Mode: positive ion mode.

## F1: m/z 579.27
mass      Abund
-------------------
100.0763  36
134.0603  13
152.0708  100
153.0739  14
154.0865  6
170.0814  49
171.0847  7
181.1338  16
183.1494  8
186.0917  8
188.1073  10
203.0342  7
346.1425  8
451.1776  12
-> Low-mass fragments fit 170.0814 C8H12NO3+, 154.0865 C8H12NO2+, 152.0708 C8H10NO2+, 100.0763 C5H10NO+. No formula scored well. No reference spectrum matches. Elutes at 28.6 min.

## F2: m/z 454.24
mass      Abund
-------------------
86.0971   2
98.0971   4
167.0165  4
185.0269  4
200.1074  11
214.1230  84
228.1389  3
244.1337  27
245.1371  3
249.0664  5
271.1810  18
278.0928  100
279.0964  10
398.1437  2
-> No formula scored well. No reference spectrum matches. Elutes at 28.5 min.

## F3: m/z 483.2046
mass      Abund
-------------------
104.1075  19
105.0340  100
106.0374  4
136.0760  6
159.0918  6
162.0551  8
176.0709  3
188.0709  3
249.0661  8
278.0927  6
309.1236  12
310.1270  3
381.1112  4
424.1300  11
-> Low-mass fragments fit 159.0918 C10H11N2+, 136.0760 C8H10NO+, 104.1075 C5H14NO+. No formula scored well. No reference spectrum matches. Elutes at 28.7 min.

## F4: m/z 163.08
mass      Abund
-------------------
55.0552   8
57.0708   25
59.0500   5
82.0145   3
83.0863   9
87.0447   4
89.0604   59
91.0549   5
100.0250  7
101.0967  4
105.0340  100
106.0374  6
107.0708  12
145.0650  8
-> Low-mass fragments fit 89.0604 C4H9O2+. No formula scored well. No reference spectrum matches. Elutes at 28.7 min.

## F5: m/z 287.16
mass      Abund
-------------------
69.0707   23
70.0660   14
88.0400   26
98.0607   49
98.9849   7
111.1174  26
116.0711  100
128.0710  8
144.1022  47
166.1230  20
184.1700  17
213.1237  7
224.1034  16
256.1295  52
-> Low-mass fragments fit 166.1230 C10H16NO+, 144.1022 C7H14NO2+, 128.0710 C6H10NO2+, 116.0711 C5H10NO2+, 111.1174 C8H15+, 98.0607 C5H8NO+. No formula scored well. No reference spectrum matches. Elutes at 28.6 min.

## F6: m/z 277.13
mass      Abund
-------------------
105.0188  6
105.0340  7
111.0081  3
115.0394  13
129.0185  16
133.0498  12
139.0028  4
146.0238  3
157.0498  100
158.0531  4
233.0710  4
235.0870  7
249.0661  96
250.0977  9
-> Low-mass fragments fit 157.0498 C7H9O4+, 133.0498 C5H9O4+, 129.0185 C5H5O4+, 115.0394 C5H7O3+, 105.0188 C3H5O4+. No formula scored well. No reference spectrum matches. Elutes at 28.5 min.

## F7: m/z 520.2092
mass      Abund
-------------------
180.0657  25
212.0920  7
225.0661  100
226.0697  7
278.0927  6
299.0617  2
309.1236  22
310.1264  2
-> No formula scored well. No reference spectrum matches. Elutes at 28.7 min.

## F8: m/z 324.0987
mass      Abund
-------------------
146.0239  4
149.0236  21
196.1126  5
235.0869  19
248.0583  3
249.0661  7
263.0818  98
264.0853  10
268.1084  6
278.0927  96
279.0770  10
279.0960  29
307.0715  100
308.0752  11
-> No formula scored well. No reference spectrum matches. Elutes at 28.7 min.

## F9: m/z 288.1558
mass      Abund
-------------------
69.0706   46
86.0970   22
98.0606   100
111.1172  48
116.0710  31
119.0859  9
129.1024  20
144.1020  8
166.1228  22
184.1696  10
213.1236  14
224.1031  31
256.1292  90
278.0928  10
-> Low-mass fragments fit 166.1228 C10H16NO+, 144.1020 C7H14NO2+, 129.1024 C6H13N2O+, 119.0859 C9H11+, 116.0710 C5H10NO2+, 111.1172 C8H15+, 98.0606 C5H8NO+, 86.0970 C5H12N+. No formula scored well. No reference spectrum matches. Elutes at 28.4 min.

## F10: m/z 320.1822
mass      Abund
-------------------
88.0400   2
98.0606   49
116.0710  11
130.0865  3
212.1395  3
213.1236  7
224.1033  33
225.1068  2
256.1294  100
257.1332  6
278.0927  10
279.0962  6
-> Low-mass fragments fit 116.0710 C5H10NO2+, 98.0606 C5H8NO+. No formula scored well. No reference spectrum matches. Elutes at 28.7 min.

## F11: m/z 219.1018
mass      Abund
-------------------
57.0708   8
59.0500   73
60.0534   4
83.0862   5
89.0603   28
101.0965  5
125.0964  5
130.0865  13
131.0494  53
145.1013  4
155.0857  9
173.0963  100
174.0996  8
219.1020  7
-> Low-mass fragments fit 155.0857 C12H11+, 83.0862 C6H11+. No formula scored well. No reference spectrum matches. Elutes at 28.6 min.

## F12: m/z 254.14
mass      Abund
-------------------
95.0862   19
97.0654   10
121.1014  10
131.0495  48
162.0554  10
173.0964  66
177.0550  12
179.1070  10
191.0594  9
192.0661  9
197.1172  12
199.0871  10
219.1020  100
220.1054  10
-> Reads as calcium adduct ion (CaC7H24N3O4+). Estimated probability 0.50. Elutes at 28.5 min.

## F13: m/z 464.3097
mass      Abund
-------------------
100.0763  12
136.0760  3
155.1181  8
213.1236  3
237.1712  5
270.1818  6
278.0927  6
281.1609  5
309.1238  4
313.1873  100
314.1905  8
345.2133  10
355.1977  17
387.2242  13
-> Low-mass fragments fit 155.1181 C8H15N2O+, 100.0763 C5H10NO+. No formula scored well. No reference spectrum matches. Elutes at 28.6 min.

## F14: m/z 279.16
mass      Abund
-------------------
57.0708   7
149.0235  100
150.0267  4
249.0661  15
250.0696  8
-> No formula scored well. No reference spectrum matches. Elutes at 28.5 min.

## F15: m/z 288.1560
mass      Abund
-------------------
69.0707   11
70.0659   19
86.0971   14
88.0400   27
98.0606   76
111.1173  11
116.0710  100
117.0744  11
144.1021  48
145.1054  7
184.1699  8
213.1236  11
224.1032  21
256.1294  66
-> Low-mass fragments fit 144.1021 C7H14NO2+, 116.0710 C5H10NO2+, 111.1173 C8H15+, 98.0606 C5H8NO+, 88.0400 C3H6NO2+. No formula scored well. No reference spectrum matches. Elutes at 28.8 min.

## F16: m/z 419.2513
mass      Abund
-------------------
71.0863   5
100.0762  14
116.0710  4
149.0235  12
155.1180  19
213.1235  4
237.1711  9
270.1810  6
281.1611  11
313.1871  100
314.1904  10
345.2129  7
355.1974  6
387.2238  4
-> Low-mass fragments fit 155.1180 C8H15N2O+, 100.0762 C5H10NO+. No formula scored well. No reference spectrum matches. Elutes at 28.5 min.

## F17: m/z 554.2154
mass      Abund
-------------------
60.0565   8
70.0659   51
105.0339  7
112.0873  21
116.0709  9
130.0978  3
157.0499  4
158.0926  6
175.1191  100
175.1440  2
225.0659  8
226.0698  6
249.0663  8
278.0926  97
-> Low-mass fragments fit 158.0926 C6H12N3O2+, 116.0709 C5H10NO2+, 112.0873 C5H10N3+. No formula scored well. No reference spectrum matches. Elutes at 28.8 min.

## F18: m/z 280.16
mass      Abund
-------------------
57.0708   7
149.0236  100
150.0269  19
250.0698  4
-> No formula scored well. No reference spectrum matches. Elutes at 28.5 min.

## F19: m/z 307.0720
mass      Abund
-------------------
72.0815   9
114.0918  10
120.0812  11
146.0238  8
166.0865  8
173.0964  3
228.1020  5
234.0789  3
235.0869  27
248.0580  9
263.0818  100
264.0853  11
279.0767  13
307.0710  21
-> Low-mass fragments fit 114.0918 C6H12NO+. No formula scored well. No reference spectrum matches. Elutes at 28.7 min.

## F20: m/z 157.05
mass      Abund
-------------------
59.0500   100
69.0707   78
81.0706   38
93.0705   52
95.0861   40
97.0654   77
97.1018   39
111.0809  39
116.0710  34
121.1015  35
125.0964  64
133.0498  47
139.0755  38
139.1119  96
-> Low-mass fragments fit 97.0654 C6H9O+. No formula scored well. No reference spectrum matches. Elutes at 28.7 min.

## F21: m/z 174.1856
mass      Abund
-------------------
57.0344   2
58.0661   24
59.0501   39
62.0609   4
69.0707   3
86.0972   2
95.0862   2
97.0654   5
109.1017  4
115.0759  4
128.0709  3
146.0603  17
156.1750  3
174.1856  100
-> Low-mass fragments fit 156.1750 C10H22N+. No formula scored well. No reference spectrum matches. Elutes at 28.8 min.

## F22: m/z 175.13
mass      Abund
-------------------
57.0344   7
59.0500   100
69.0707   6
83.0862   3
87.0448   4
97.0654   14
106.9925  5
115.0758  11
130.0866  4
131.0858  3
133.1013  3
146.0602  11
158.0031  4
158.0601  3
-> No formula scored well. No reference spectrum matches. Elutes at 28.5 min.

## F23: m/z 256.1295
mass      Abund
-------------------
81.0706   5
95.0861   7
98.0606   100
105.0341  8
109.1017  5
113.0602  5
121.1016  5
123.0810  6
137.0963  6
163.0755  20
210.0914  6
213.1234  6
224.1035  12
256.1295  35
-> Low-mass fragments fit 137.0963 C9H13O+, 123.0810 C8H11O+, 121.1016 C9H13+, 109.1017 C8H13+, 98.0606 C5H8NO+, 95.0861 C7H11+. No formula scored well. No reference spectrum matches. Elutes at 28.5 min.

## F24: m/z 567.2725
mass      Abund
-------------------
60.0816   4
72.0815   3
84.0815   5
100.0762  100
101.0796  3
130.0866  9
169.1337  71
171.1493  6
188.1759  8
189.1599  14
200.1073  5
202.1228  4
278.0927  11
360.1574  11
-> Low-mass fragments fit 171.1493 C9H19N2O+, 169.1337 C9H17N2O+, 130.0866 C6H12NO2+, 100.0762 C5H10NO+. No formula scored well. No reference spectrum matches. Elutes at 28.6 min.

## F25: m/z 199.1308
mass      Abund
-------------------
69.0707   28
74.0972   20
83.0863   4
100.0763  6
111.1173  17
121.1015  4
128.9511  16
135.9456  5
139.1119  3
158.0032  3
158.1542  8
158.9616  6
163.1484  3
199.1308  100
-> No formula scored well. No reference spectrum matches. Elutes at 28.5 min.

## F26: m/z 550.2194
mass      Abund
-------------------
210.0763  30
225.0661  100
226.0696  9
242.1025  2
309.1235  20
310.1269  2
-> No formula scored well. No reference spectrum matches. Elutes at 28.6 min.

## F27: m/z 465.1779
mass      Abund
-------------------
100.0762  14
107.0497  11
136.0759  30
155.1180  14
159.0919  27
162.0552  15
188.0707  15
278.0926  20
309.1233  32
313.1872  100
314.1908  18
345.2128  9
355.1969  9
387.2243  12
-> Low-mass fragments fit 159.0919 C10H11N2+, 155.1180 C8H15N2O+, 136.0759 C8H10NO+, 107.0497 C7H7O+, 100.0762 C5H10NO+. No formula scored well. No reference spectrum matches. Elutes at 28.6 min.

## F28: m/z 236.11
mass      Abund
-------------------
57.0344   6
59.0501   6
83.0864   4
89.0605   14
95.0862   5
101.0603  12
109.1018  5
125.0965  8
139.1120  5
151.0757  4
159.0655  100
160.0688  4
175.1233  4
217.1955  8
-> Low-mass fragments fit 125.0965 C8H13O+. No formula scored well. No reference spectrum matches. Elutes at 28.5 min.

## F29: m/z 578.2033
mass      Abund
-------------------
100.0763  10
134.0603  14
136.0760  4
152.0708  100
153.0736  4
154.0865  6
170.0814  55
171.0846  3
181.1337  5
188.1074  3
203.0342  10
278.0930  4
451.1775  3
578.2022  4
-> Low-mass fragments fit 170.0814 C8H12NO3+, 154.0865 C8H12NO2+, 152.0708 C8H10NO2+, 100.0763 C5H10NO+. No formula scored well. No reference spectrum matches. Elutes at 28.6 min.

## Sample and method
Sample origin: Aspergillus terreus
Acquired on: Q Exactive
Title: FAC-MS A terreus
